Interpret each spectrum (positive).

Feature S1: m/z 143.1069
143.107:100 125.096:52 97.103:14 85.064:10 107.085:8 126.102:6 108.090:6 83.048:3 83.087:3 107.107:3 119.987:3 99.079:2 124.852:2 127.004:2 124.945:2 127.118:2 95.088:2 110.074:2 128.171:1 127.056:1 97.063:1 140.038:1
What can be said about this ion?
Ion C8H15O2+, likely [M+H]+ of C8H14O2; structure open. This scan alone may not settle the call. Estimated probability 0.92. Retention 1.4 min.
Candidates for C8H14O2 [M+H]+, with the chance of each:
gamma-Octanolactone, CCCCC1CCC(=O)O1 0.09
3,6-Octanedione, CCC(=O)CCC(=O)CC 0.04
6-methylheptane-2,5-dione, CC(=O)CCC(=O)C(C)C 0.03
3-methylheptane-2,6-dione, CC(=O)CCC(C)C(C)=O 0.03
2,5-Octanedione, CCCC(=O)CCC(C)=O 0.03
other 0.78

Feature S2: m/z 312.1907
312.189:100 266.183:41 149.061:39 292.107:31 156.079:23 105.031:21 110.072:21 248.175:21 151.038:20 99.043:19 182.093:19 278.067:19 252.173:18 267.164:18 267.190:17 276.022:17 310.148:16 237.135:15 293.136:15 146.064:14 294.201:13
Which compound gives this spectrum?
Tentative composition C15H26N3O4+. This spectrum alone may not be enough to confirm it. Estimated probability 0.55. Retention 1.5 min.

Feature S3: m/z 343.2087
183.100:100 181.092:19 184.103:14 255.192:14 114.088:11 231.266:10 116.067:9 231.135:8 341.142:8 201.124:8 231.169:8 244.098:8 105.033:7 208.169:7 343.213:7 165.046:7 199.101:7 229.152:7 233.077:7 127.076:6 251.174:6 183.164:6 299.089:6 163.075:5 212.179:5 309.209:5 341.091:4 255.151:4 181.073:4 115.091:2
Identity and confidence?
The ion is C16H32NaO6+. This scan alone may not settle the call. Estimated probability 0.95. Retention 1.3 min.

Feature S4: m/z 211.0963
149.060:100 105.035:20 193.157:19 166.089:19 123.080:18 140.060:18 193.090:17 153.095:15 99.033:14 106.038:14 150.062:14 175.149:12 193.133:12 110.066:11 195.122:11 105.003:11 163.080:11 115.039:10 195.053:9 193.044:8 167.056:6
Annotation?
Tentative composition C11H15O4+. Retention 1.6 min.

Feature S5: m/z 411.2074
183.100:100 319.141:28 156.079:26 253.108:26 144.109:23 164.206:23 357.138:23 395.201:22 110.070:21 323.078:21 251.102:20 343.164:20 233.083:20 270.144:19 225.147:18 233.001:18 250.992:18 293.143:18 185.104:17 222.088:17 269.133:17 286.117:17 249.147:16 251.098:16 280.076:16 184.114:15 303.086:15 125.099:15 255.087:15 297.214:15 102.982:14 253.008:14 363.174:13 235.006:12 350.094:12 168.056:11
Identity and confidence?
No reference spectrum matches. No formula scored well. Retention 1.5 min.

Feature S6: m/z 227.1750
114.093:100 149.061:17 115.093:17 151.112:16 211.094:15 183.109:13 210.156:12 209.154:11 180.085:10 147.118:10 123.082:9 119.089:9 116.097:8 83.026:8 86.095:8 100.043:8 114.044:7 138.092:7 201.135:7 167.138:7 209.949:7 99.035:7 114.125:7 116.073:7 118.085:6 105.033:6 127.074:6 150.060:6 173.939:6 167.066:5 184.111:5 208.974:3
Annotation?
The ion is C12H23N2O2+. This scan alone may not settle the call. Estimated probability 0.95. Retention 1.4 min.

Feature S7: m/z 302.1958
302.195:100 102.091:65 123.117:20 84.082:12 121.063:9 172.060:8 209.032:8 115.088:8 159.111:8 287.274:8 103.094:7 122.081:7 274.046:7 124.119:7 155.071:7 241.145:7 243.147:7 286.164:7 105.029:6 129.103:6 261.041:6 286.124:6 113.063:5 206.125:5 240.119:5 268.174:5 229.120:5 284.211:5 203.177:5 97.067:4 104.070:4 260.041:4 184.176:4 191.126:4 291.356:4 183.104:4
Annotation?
[M+H]+ of C15H27NO5; best candidate, uncertain: CC1(C)CC(OC(=O)CCC(=O)O)CC(C)(C)N1CCO. This scan alone may not settle the call. Estimated probability 0.57. Retention 1.4 min.
Candidates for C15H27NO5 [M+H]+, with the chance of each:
CC1(C)CC(OC(=O)CCC(=O)O)CC(C)(C)N1CCO 0.57
CC1(C)CC(O)CC(C)(C)N1CCOC(=O)CCC(=O)O 0.04
CCON1C(C)(C)CC(OC(=O)CCC(=O)O)CC1(C)C 0.03
CC(O)N1C(C)(C)CC(OC(=O)CCC(=O)O)CC1(C)C 0.03
other 0.33

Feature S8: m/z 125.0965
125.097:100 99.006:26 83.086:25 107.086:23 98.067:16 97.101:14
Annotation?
Peaks explained: 107.086 C8H11+, 97.101 C7H13+, 83.086 C6H11+. Ion C8H13O+, likely [M+H]+ of C8H12O; structure open. Estimated probability 0.88. Retention 1.4 min.
Candidates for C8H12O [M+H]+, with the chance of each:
4-ethenylhex-4-en-2-one, C=CC(=CC)CC(C)=O 0.15
octa-6,7-dien-2-one, C=C=CCCCC(C)=O 0.07
Trans, trans-3,5-Octadien-2-one, CCC=CC=CC(C)=O 0.05
4-ethyl-4-methylcyclopent-2-en-1-one, CCC1(C)C=CC(=O)C1 0.04
other 0.69

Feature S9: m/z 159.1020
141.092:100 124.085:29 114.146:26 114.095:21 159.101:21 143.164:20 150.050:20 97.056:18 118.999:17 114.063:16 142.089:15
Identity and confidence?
Tentative composition C8H15O3+. Some main peaks are unassigned, so the spectrum may be mixed. Retention 1.5 min.

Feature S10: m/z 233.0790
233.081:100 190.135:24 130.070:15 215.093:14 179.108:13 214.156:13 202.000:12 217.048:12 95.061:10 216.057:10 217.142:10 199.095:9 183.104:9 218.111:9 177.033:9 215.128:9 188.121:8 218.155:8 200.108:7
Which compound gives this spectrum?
Tentative composition C11H14NaO4+. Another ion of the same compound would help confirm this. Retention 1.6 min.

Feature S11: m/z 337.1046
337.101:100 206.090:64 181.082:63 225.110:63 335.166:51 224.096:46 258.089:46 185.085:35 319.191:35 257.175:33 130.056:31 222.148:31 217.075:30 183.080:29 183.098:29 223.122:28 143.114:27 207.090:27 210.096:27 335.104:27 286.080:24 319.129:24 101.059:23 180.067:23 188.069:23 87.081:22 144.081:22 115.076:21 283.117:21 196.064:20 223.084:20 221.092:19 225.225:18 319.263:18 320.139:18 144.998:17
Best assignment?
Tentative composition C18H18NaO5+. Another ion of the same compound would help confirm this. Some main peaks are unassigned, so the spectrum may be mixed. Retention 1.5 min.

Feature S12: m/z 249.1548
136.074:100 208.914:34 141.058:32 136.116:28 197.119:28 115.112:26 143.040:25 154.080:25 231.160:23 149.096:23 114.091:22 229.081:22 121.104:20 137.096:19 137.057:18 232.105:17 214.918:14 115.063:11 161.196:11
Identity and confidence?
The ion is C12H22N2NaO2+. This scan alone may not settle the call. Retention 1.4 min.

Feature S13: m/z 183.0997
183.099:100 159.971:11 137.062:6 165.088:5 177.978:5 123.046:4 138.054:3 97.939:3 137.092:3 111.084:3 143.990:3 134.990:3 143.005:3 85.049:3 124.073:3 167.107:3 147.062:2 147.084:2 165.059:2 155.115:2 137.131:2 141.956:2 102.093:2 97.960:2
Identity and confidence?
Tentative composition C10H15O3+. This scan alone may not settle the call. Retention 1.4 min.

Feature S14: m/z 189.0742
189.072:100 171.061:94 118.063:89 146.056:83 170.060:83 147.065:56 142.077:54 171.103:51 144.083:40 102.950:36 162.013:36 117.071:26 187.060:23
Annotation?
Tentative composition C11H10NO2+. What was isolated is the M+1 isotope of that ion. Retention 1.4 min.

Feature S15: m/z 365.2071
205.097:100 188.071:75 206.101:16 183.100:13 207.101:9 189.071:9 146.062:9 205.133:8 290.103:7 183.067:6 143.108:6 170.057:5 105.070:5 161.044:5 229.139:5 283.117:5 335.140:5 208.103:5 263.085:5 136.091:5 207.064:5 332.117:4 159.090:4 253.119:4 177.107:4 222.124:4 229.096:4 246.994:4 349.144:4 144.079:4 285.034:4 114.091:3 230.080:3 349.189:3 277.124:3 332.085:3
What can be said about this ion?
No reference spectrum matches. Formula candidates: C19H29N2O5+ 0.21. Retention 1.3 min.

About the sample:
Source: Homo sapiens
Mass spectrometer: maXis
Study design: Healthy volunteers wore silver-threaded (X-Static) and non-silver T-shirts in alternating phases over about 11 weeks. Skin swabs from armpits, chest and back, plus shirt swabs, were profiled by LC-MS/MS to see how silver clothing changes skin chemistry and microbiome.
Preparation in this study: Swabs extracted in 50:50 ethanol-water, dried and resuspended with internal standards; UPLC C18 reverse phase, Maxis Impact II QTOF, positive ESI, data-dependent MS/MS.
Sample metadata: clinical group: healthy; method: reverse phase C18, positive ESI, Maxis Impact II; time: Week 11; material: skin swab, armpit
Project: Lululemon clothes study
Tags: clothes, beauty
